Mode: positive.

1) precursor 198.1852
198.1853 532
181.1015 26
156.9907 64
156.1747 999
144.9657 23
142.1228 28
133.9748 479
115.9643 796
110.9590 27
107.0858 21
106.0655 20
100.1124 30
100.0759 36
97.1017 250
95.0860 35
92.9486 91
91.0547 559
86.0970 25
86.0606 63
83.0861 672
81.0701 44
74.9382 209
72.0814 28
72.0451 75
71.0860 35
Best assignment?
C12H24NO+; most likely C12H23NO as [M+H]+. No structure assigned. A better scan would help confirm this. Retention 579 s.
Fragment ions: 72.0451 C3H6NO+; 81.0701 C6H9+; 83.0861 C6H11+; 86.0606 C4H8NO+; 91.0547 C7H7+; 97.1017 C7H13+; 156.1747 C10H22N+; 198.1853 precursor

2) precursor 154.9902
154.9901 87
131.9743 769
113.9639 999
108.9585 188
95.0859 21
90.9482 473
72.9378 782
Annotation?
Reads as inorganic or metal-containing ion. Retention 579 s.

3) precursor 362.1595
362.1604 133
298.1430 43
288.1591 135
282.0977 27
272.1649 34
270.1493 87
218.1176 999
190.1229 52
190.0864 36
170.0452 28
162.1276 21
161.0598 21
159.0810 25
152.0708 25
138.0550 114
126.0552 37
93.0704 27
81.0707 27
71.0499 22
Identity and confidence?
C19H24NO6+; most likely C19H23NO6 as [M+H]+. No structure assigned. Retention 592 s.
Fragment ions: 138.0550 C7H8NO2+; 190.1229 C12H16NO+; 218.1176 C13H16NO2+; 270.1493 C17H20NO2+; 288.1591 C17H22NO3+; 362.1604 precursor

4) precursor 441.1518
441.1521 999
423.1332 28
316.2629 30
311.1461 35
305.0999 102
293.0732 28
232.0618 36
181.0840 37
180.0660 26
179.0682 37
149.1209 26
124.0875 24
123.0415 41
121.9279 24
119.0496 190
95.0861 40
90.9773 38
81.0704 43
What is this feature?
Tentative composition C22H26NaO8+. Retention 587 s.
Fragment ions: 81.0704 C6H9+; 95.0861 C7H11+; 119.0496 C8H7O+; 123.0415 C5H8NaO2+; 179.0682 C8H12NaO3+; 181.0840 C8H14NaO3+; 305.0999 C14H18NaO6+; 441.1521 precursor

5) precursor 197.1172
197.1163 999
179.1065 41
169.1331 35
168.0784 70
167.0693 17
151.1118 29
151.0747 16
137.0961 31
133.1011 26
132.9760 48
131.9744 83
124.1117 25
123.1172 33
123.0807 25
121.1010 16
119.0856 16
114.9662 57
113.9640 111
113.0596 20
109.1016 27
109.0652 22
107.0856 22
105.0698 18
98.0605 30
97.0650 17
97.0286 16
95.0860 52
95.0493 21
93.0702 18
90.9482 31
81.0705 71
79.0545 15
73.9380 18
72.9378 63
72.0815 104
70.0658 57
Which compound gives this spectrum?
Precursor loses H2O to 179.1065, CH2O2 to 151.1118, C2H4O2 to 137.0961, C2H2O3 to 123.1172. By mass alone: 151.1118 C10H15O+, 137.0961 C9H13O+, 133.1011 C10H13+, 123.1172 C9H15+, 123.0807 C8H11O+, 121.1010 C9H13+, 119.0856 C9H11+, 113.0596 C6H9O2+, 109.1016 C8H13+, 109.0652 C7H9O+, 107.0856 C8H11+, 105.0698 C8H9+, 97.0650 C6H9O+, 97.0286 C5H5O2+, 95.0860 C7H11+, 95.0493 C6H7O+, 93.0702 C7H9+, 81.0705 C6H9+, 79.0545 C6H7+. Formula: undetermined. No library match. Retention 581 s.

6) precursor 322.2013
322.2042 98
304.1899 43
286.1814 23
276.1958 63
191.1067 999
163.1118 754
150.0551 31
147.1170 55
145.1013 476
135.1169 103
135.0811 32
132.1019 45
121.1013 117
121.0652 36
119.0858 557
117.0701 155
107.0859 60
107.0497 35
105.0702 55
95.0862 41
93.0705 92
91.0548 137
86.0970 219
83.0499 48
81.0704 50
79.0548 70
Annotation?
[M+H]+ of C18H27NO4; probably CFA-L-isoleucine, CCC1C=C(C(=O)NC(C(=O)O)C(C)CC)C2CCC(=O)C2C1 or a near isomer. Likely class: Carboxylic acids and derivatives. Retention 588 s.
Possible structures for C18H27NO4 [M+H]+ (probability): CFA-L-isoleucine, CCC1C=C(C(=O)NC(C(=O)O)C(C)CC)C2CCC(=O)C2C1: 44%; something else: 56%
Fragment ions: 79.0548 C6H7+; 81.0704 C6H9+; 83.0499 C5H7O+; 86.0970 C5H12N+; 91.0548 C7H7+; 93.0705 C7H9+; 95.0862 C7H11+; 105.0702 C8H9+; 107.0859 C8H11+; 117.0701 C9H9+; 119.0858 C9H11+; 121.1013 C9H13+; 132.1019 C6H14NO2+; 135.1169 C10H15+; 145.1013 C11H13+; 147.1170 C11H15+; 163.1118 C11H15O+; 191.1067 C12H15O2+; 276.1958 C17H26NO2+; 322.2042 precursor

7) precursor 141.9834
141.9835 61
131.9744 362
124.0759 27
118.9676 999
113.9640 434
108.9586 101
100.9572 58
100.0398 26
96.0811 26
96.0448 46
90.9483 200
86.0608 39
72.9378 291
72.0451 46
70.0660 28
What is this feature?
Reads as chromium adduct ion (CrC2H6N2O2+). Retention 588 s.

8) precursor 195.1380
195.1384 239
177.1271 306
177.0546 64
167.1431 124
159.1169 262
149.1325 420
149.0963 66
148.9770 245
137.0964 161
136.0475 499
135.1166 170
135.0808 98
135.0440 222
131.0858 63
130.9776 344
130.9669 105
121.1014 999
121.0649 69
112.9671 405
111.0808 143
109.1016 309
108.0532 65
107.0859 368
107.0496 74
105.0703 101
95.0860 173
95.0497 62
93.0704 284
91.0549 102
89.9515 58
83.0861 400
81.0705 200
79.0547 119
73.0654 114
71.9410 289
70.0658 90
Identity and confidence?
C12H19O2+; most likely C12H18O2 as [M+H]+. No structure assigned. Retention 577 s.
Fragment ions: 73.0654 C4H9O+; 79.0547 C6H7+; 81.0705 C6H9+; 83.0861 C6H11+; 91.0549 C7H7+; 93.0704 C7H9+; 95.0497 C6H7O+; 95.0860 C7H11+; 105.0703 C8H9+; 107.0496 C7H7O+; 107.0859 C8H11+; 109.1016 C8H13+; 111.0808 C7H11O+; 121.0649 C8H9O+; 121.1014 C9H13+; 131.0858 C10H11+; 135.0808 C9H11O+; 135.1166 C10H15+; 137.0964 C9H13O+; 149.0963 C10H13O+; 149.1325 C11H17+; 159.1169 C12H15+; 167.1431 C11H19O+; 177.1271 C12H17O+; 195.1384 precursor

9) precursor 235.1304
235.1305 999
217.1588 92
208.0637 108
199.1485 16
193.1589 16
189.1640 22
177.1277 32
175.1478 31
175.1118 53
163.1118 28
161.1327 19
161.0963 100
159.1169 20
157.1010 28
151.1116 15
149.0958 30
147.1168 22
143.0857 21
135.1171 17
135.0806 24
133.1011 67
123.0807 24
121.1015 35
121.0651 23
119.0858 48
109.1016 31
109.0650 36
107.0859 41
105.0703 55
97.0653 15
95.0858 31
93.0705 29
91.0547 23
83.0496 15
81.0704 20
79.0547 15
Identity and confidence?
C12H20NaO3+; most likely C12H20O3 as [M+Na]+. No structure assigned. This ion alone may not settle the call. Retention 592 s.
Fragment ions: 79.0547 C6H7+; 81.0704 C6H9+; 83.0496 C5H7O+; 91.0547 C7H7+; 93.0705 C7H9+; 95.0858 C7H11+; 97.0653 C6H9O+; 105.0703 C8H9+; 107.0859 C8H11+; 109.0650 C7H9O+; 109.1016 C8H13+; 119.0858 C9H11+; 121.0651 C8H9O+; 121.1015 C9H13+; 123.0807 C8H11O+; 133.1011 C10H13+; 135.0806 C9H11O+; 135.1171 C10H15+; 143.0857 C11H11+; 147.1168 C11H15+; 149.0958 C10H13O+; 151.1116 C10H15O+; 157.1010 C12H13+; 159.1169 C12H15+; 161.0963 C11H13O+; 161.1327 C12H17+; 163.1118 C11H15O+; 175.1118 C12H15O+; 177.1277 C12H17O+; 235.1305 precursor

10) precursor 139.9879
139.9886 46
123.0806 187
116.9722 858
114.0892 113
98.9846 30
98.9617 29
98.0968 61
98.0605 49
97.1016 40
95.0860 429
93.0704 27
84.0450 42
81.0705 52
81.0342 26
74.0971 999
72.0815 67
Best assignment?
Formula: undetermined. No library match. Retention 578 s.

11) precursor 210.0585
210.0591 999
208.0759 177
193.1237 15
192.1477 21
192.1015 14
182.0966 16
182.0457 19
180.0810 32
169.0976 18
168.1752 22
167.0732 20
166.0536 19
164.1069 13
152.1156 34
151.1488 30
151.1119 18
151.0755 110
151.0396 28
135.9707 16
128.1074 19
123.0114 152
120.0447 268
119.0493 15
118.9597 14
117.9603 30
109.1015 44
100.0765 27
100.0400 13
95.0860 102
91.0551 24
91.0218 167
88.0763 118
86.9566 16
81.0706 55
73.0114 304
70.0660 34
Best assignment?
C10H12NO2S+; most likely C10H11NO2S as [M+H]+. No structure assigned. Likely class: Phenols. A better scan would help confirm this. Retention 588 s.
Possible structures for C10H11NO2S [M+H]+ (probability): Aerugine, OCC1CSC(c2ccccc2O)=N1: 41%; something else: 59%
Fragment ions: 70.0660 C4H8N+; 73.0114 C3H5S+; 81.0706 C6H9+; 91.0218 C3H7OS+; 91.0551 C7H7+; 95.0860 C7H11+; 100.0400 C4H6NO2+; 119.0493 C8H7O+; 120.0447 C7H6NO+; 151.0755 C9H11O2+; 210.0591 precursor

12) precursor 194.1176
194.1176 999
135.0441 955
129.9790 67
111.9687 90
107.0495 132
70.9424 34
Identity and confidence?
[M]+ of C11H16NO2; a weak lead is (4-carboxyphenyl)methyl-trimethylazanium, C[N+](C)(C)Cc1ccc(C(=O)O)cc1 or something close to it. Retention 592 s.
Possible structures for C11H16NO2 [M]+ (probability): (4-carboxyphenyl)methyl-trimethylazanium, C[N+](C)(C)Cc1ccc(C(=O)O)cc1: 49%; (3-carboxyphenyl)methyl-trimethylazanium, C[N+](C)(C)Cc1cccc(C(=O)O)c1: 6%; something else: 45%
Fragment ions: 107.0495 C7H7O+; 135.0441 C8H7O2+; 194.1176 precursor

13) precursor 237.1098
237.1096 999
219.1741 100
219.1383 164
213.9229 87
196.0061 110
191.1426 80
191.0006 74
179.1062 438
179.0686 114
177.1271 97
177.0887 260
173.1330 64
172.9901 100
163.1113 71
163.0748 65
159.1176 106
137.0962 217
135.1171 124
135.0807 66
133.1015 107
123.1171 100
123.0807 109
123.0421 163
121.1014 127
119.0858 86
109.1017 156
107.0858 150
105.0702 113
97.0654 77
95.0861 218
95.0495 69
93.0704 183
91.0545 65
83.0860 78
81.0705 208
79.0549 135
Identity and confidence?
C11H18NaO4+; most likely C11H18O4 as [M+Na]+. No structure assigned. Retention 589 s.
Fragment ions: 79.0549 C6H7+; 81.0705 C6H9+; 83.0860 C6H11+; 91.0545 C7H7+; 93.0704 C7H9+; 95.0495 C6H7O+; 95.0861 C7H11+; 97.0654 C6H9O+; 105.0702 C8H9+; 107.0858 C8H11+; 109.1017 C8H13+; 119.0858 C9H11+; 121.1014 C9H13+; 123.0421 C5H8NaO2+; 123.0807 C8H11O+; 123.1171 C9H15+; 133.1015 C10H13+; 135.0807 C9H11O+; 135.1171 C10H15+; 137.0962 C9H13O+; 163.0748 C10H11O2+; 163.1113 C11H15O+; 177.0887 C9H14NaO2+; 179.0686 C8H12NaO3+; 179.1062 C11H15O2+; 237.1096 precursor

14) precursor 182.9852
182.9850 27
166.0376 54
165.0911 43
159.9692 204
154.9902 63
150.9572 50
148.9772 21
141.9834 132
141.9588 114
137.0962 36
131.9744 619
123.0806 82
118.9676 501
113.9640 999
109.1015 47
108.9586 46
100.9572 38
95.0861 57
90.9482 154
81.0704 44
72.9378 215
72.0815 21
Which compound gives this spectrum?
Reads as inorganic or metal-containing ion. Retention 582 s.

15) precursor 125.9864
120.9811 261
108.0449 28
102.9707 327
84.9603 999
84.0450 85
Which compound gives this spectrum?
Reads as calcium adduct ion (CaC3H4NO2+). Retention 590 s.

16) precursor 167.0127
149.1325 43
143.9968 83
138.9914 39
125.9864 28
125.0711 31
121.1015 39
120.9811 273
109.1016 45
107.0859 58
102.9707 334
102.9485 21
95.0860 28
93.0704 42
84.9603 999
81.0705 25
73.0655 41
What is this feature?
Reads as inorganic or metal-containing ion. Retention 579 s.

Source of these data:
Instrument: Q Exactive
Sample metadata: run type: medium control; extract: methanol
Title: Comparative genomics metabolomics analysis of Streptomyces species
